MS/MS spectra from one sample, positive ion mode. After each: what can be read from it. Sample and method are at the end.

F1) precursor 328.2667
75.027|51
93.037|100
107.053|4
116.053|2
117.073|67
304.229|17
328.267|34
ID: No annotation. It comes off at 330 s.

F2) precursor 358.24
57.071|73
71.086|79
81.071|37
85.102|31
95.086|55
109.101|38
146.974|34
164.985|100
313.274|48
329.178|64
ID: Fragments with one fitting formula: 109.101 C8H13+, 95.086 C7H11+, 85.102 C6H13+, 81.071 C6H9+. It comes off at 337 s.

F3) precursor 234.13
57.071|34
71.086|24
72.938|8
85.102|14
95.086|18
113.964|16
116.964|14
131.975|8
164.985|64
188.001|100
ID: Fragments with one fitting formula: 95.086 C7H11+. It comes off at 338 s.

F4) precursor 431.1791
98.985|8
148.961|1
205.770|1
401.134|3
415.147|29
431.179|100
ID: Unknown. It comes off at 389 s.

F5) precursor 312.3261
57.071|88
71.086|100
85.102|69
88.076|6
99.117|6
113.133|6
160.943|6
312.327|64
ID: Fragments with one fitting formula: 113.133 C8H17+, 99.117 C7H15+, 88.076 C4H10NO+. It comes off at 394 s.

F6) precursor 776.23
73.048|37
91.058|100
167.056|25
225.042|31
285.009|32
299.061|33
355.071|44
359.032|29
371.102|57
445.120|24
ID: Reads as siloxane background ion. Estimated probability 0.95. It comes off at 421 s.

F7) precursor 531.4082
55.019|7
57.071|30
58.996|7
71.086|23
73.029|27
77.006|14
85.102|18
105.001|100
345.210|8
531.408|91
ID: Unassigned. It comes off at 427 s.

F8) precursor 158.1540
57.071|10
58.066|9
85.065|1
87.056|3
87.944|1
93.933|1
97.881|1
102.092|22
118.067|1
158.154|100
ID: Fragments with one fitting formula: 102.092 C5H12NO+. It comes off at 449 s.

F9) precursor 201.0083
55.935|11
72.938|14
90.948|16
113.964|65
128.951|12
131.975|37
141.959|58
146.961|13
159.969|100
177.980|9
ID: Reads as inorganic or metal-containing ion. Estimated probability 0.80. It comes off at 495 s.

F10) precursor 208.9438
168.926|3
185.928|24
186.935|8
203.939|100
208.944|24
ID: Reads as inorganic or metal-containing ion. Estimated probability 0.80. It comes off at 515 s.

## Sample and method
Sample origin: Curvularia lunata
Acquired on: Q Exactive Plus
Preparation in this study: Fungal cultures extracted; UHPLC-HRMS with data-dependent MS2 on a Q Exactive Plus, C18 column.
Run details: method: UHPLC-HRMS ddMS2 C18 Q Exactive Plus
Project: environmental fungi dataset 01
